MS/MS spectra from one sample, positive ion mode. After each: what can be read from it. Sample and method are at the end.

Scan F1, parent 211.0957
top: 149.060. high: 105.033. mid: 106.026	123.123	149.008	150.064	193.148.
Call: Likely 2-(2-Hydroxyethoxy)ethyl benzoate, O=C(OCCOCCO)c1ccccc1 (C11H14O4, [M+H]+). Class: Benzene and substituted derivatives. Confidence 0.74. RT = 5.8 min.
Annotated peaks: 105.033 C7H5O+ benzoyl; 149.060 C9H9O2+ (piece *CCOC(=O)c1ccccc1)
Structure candidates for C11H14O4 [M+H]+, most likely first: 0.74 2-(2-Hydroxyethoxy)ethyl benzoate, O=C(OCCOCCO)c1ccccc1; 0.26 not listed

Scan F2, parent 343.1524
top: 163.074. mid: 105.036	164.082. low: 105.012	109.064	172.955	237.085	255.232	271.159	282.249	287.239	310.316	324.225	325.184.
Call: Tentatively Di(propylene glycol) dibenzoate, CC(COCC(C)OC(=O)c1ccccc1)OC(=O)c1ccccc1 or a related isomer (C20H22O5, [M+H]+). A better scan would help confirm this. Confidence 0.69. RT = 5.9 min.
Annotated peaks: 109.064 C7H9O+; 163.074 C10H11O2+ (C10H12O3 lost)
Structure candidates for C20H22O5 [M+H]+, most likely first: 0.47 Di(propylene glycol) dibenzoate, CC(COCC(C)OC(=O)c1ccccc1)OC(=O)c1ccccc1; 0.04 2-(2-benzoyloxypropoxy)propyl benzoate, CC(COC(=O)c1ccccc1)OCC(C)OC(=O)c1ccccc1; 0.49 not listed

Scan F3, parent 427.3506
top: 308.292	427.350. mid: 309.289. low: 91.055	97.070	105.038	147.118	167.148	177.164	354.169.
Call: Best ion formula, uncertain: C24H47N2O4+. Confidence 0.58. RT = 5.9 min.
Annotated peaks: 91.055 C7H7+; 147.118 C11H15+; 177.164 C13H21+; 308.292 C20H38NO+ (C4H9NO3 lost); 309.289 C19H37N2O+ (C5H10O3 lost); 427.350 C24H47N2O4+ precursor
Structure candidates for C24H46N2O4 [M+H]+, most likely first: 0.48 CCCCCCCCC=CCCCCCCCC(=O)NCCN(CCO)CC(=O)O; 0.52 not listed

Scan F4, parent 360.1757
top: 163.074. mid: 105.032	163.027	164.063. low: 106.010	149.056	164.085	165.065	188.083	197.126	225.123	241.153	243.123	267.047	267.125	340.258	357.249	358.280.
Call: Composition C20H26NO5+; not identified further. A better scan would help confirm this. Much of the strong signal is not assigned to this ion. RT = 5.9 min

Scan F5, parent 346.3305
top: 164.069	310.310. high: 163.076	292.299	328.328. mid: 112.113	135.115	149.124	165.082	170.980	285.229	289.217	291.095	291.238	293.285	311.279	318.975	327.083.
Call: Mass differences fit 2 H2O to 310.310, 3 H2O to 292.299. Fragments with one fitting formula: 112.113 C7H14N+. RT = 5.9 min

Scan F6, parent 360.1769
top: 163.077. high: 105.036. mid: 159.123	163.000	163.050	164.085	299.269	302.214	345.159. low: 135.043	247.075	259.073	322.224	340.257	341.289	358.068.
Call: Composition C20H26NO5+; not identified further. A better scan would help confirm this. Much of the strong signal is not assigned to this ion. RT = 5.9 min

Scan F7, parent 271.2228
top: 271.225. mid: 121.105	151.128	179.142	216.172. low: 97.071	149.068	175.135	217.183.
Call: Best ion formula, uncertain: C16H31O3+. A better scan would help confirm this. RT = 5.9 min

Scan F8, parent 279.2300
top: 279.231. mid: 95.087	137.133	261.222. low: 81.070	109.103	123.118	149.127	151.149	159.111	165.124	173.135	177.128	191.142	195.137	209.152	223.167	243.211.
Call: Composition C18H31O2+; not identified further. Class: Fatty Acyls. Confidence 1.00. RT = 5.9 min.
Annotated peaks: 81.070 C6H9+ (C12H22O2 lost); 123.118 C9H15+ (C9H16O2 lost); 137.133 C10H17+ (C8H14O2 lost); 151.149 C11H19+ (C7H12O2 lost); 177.128 C12H17O+ (C6H14O lost); 191.142 C13H19O+ (C5H12O lost); 195.137 C12H19O2+ (C6H12 lost); 209.152 C13H21O2+ (C5H10 lost); 243.211 C18H27+ (2 H2O lost); 261.222 C18H29O+ (H2O lost); 279.231 C18H31O2+ precursor

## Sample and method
Organism: Homo sapiens
Acquired on: maXis
Extract: 80% methanol
Material: skin swab
Clinical group: deceased
Treatment: decomposition of donor body outdoors
Method: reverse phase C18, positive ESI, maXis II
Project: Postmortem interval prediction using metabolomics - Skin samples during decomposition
